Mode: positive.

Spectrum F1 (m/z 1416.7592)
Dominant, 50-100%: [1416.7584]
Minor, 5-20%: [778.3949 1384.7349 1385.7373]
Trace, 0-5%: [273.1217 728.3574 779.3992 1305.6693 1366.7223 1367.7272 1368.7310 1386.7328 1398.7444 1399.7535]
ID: [M+H]+ of C66H105N13O21; a weak lead is CCC(C)C=C(C)C=CC(O)C(C)(O)C(=O)NCC(=O)NC(C(=O)NC(C(=O)NC(C(=O)NC1C(=O)NC(COC)C(=O)NCC(=O)NC(C)C(=O)N(C)C(C(C)O)C(=O)NC(C(OC)c2ccc(O)cc2)C(=O)N2CCCCC2C(=O)OC1C(C)C)C(C)C(C)C(N)=O)C(C)N)C(C)O or something close to it. Class: Peptidomimetics. Estimated probability 0.53. RT 13.5 min.
Assigned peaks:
- 1416.7584 = C66H106N13O21+ (precursor)
- 1398.7444 = C66H104N13O20+ loss of H2O
- 1384.7349 = C65H102N13O20+ loss of CH4O
- 1366.7223 = C65H100N13O19+ loss of CH6O2
Possible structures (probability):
- 53% CCC(C)C=C(C)C=CC(O)C(C)(O)C(=O)NCC(=O)NC(C(=O)NC(C(=O)NC(C(=O)NC1C(=O)NC(COC)C(=O)NCC(=O)NC(C)C(=O)N(C)C(C(C)O)C(=O)NC(C(OC)c2ccc(O)cc2)C(=O)N2CCCCC2C(=O)OC1C(C)C)C(C)C(C)C(N)=O)C(C)N)C(C)O as [M+H]+
- 7% papuamide C, CC=C(NC(=O)C(NC(=O)CNC(=O)C(C)(O)C(O)C=CC(C)=CC(C)CC)C(C)O)C(=O)NC(C(=O)NC1C(=O)NC(COC)C(=O)NCC(=O)NC(C)C(=O)N(C)C(C(C)O)C(=O)NC(C(OC)c2ccc(O)cc2)C(=O)N2CCCCC2C(=O)OC1C(C)C)C(C)C(C)C(N)=O as [M+NH4]+
- 6% CCC(C)C=C(C)C=CC(O)C(C)(O)C(=O)NCC(=O)NC(C(=O)NC(C(=O)NC(C(=O)NC1C(=O)NC(COC)C(=O)NCC(=O)NC(C)C(=O)N(C)C(C(C)O)C(=O)NC(Cc2ccc(O)c(OC)c2)C(=O)N2CCCCC2C(=O)OC1C(C)C)C(C)C(C)C(N)=O)C(C)N)C(C)O as [M+H]+
- 34% other

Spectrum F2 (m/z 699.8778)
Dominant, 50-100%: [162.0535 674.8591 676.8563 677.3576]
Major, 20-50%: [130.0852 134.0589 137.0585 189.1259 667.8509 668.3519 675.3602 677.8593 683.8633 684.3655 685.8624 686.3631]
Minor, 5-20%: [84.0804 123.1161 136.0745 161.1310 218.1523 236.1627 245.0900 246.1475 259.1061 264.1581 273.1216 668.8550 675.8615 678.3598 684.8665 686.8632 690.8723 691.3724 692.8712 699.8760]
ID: Mass differences fit CH4O to 667.8509. By mass alone: 84.0804 C5H10N+. No formula scored well. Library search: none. RT 13.6 min.

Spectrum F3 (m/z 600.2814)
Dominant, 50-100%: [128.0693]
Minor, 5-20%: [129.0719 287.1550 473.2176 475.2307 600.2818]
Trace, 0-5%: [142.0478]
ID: Candidate ion formulas, none certain: C27H47NNaO10S+, score 0.10. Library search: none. RT 13.7 min.

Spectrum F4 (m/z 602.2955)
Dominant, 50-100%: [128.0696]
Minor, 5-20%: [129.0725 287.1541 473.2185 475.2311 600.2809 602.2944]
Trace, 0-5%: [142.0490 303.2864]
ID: Candidate ion formulas, none certain: C29H48NO10S+, score 0.09. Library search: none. RT 13.8 min.

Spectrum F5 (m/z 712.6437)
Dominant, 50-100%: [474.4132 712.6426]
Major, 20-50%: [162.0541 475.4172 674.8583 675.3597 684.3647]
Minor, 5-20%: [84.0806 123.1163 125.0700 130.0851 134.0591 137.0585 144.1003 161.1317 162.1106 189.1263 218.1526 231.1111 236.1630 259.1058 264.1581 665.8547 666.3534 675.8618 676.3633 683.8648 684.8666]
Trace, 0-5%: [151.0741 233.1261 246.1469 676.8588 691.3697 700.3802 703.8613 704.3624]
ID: By mass alone: 161.1317 C12H17+, 123.1163 C9H15+, 84.0806 C5H10N+. No formula scored well. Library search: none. RT 13.8 min.

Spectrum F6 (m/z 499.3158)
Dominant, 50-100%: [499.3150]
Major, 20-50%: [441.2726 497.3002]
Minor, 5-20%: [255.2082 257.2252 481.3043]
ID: Tentative composition C29H43N2O5+. Estimated probability 0.68. RT 13.9 min.
Assigned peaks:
- 499.3150 = C29H43N2O5+ (precursor)
- 481.3043 = C29H41N2O4+ loss of H2O
- 441.2726 = C26H37N2O4+ loss of C3H6O
- 257.2252 = C19H29+
- 255.2082 = C19H27+

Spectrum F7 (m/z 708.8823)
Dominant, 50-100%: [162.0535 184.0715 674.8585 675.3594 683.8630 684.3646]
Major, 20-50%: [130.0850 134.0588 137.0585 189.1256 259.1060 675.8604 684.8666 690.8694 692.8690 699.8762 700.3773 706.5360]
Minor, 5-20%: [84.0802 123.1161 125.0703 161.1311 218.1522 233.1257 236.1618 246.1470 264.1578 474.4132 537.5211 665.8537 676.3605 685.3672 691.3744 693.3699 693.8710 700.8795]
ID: Mass differences fit H2O to 690.8694. By mass alone: 84.0802 C5H10N+. No formula scored well. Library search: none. RT 14.0 min.

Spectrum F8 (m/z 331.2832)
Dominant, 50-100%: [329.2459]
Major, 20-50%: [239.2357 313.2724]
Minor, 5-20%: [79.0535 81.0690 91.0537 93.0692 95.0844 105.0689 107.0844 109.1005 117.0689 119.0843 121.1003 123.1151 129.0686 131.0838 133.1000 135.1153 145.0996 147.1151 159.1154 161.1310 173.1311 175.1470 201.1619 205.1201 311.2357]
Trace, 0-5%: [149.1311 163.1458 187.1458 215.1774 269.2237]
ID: The ion is C19H39O4+. Class: Glycerolipids. Estimated probability 1.00. RT 14.1 min.
Assigned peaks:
- 313.2724 = C19H37O3+ loss of H2O
- 239.2357 = C16H31O+ loss of C3H8O3
- 215.1774 = C16H23+
- 175.1470 = C13H19+
- 173.1311 = C13H17+
- 163.1458 = C12H19+
- 161.1310 = C12H17+
- 159.1154 = C12H15+
- 149.1311 = C11H17+
- 147.1151 = C11H15+
- 145.0996 = C11H13+
- 135.1153 = C10H15+
- 133.1000 = C10H13+
- 131.0838 = C10H11+
- 123.1151 = C9H15+
- 121.1003 = C9H13+
- 119.0843 = C9H11+
- 117.0689 = C9H9+
- 109.1005 = C8H13+
- 107.0844 = C8H11+
- 105.0689 = C8H9+
- 95.0844 = C7H11+
- 93.0692 = C7H9+
- 91.0537 = C7H7+
- 81.0690 = C6H9+
- 79.0535 = C6H7+

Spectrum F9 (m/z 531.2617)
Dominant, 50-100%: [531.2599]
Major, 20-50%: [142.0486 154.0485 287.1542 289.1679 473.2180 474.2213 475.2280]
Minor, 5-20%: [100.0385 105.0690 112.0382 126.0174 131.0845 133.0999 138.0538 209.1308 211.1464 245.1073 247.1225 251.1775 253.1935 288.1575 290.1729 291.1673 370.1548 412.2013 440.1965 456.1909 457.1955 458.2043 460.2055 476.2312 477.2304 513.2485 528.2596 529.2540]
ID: Mass differences fit H2O to 513.2485, 3 H2O to 477.2304, C3H9NO2 to 440.1965. Candidate ion formulas, none certain: C35H35N2O3+, score 0.10. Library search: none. RT 14.2 min.

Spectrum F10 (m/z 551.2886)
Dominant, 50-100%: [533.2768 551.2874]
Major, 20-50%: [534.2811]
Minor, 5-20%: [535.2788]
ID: Mass differences fit H2O to 533.2768. Candidate ion formulas, none certain: C29H44ClN2O6+, score 0.08. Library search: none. RT 14.4 min.

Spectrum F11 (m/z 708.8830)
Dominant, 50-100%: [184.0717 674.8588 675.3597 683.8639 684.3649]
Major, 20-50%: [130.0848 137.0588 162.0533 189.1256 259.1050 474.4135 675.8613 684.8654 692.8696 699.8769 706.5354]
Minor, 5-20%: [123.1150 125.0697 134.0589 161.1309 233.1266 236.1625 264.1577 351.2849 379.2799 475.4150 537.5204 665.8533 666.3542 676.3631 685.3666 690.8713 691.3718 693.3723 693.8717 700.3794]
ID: Mass differences fit H2O to 690.8713. No formula scored well. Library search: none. RT 14.5 min.

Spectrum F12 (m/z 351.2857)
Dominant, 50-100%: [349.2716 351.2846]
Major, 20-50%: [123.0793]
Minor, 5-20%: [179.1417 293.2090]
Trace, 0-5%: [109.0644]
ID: Tentative composition C22H39O3+. A better scan would help confirm this. RT 14.6 min.

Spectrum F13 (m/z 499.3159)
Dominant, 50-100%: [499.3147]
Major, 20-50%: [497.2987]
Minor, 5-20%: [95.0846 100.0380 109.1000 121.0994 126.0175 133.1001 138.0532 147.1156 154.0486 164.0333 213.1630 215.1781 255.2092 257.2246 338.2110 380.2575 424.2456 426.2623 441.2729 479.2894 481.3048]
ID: C29H43N2O5+; most likely C29H42N2O5 as [M+H]+. No structure assigned. Estimated probability 0.87. RT 14.6 min.
Assigned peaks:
- 499.3147 = C29H43N2O5+ (precursor)
- 481.3048 = C29H41N2O4+ loss of H2O
- 441.2729 = C26H37N2O4+ loss of C3H6O
- 426.2623 = C26H36NO4+ loss of C3H7NO
- 424.2456 = C26H34NO4+ loss of C3H9NO
- 380.2575 = C25H34NO2+
- 338.2110 = C22H28NO2+
- 257.2246 = C19H29+
- 255.2092 = C19H27+
- 215.1781 = C16H23+
- 213.1630 = C16H21+
- 164.0333 = C8H6NO3+
- 154.0486 = C7H8NO3+
- 147.1156 = C11H15+
- 138.0532 = C7H8NO2+
- 133.1001 = C10H13+
- 126.0175 = C5H4NO3+
- 121.0994 = C9H13+
- 109.1000 = C8H13+
- 100.0380 = C4H6NO2+
- 95.0846 = C7H11+

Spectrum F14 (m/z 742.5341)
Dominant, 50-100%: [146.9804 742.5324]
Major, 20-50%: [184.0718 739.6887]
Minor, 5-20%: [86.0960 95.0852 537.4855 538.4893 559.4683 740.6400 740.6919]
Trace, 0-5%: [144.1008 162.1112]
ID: Probably PC 31:0, C39H78NO8P, as [M+Na]+. Estimated probability 0.77. RT 14.6 min.
Assigned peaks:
- 742.5324 = C39H78NNaO8P+ (precursor)
- 162.1112 = C7H16NO3+
- 146.9804 = C2H5NaO4P+
- 144.1008 = C7H14NO2+
- 95.0852 = C7H11+
- 86.0960 = C5H12N+

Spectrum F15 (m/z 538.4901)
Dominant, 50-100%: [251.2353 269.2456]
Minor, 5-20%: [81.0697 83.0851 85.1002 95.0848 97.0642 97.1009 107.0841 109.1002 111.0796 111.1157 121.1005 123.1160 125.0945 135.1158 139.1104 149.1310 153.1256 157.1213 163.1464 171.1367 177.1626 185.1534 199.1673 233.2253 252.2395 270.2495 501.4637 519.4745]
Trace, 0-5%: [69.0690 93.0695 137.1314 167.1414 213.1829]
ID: The ion is C34H65O4+. What was isolated is the M+1 isotope of that ion. Estimated probability 0.94. RT 14.6 min.

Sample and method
Organism: Corallistidae (sponge)
This injection: method: C18 reversed phase, positive ESI, Bruker ImpactII Qq-TOF; setting: Solomon Islands; material: frozen sponge tissue; extract: dichloromethane-methanol (1:1)
Dataset: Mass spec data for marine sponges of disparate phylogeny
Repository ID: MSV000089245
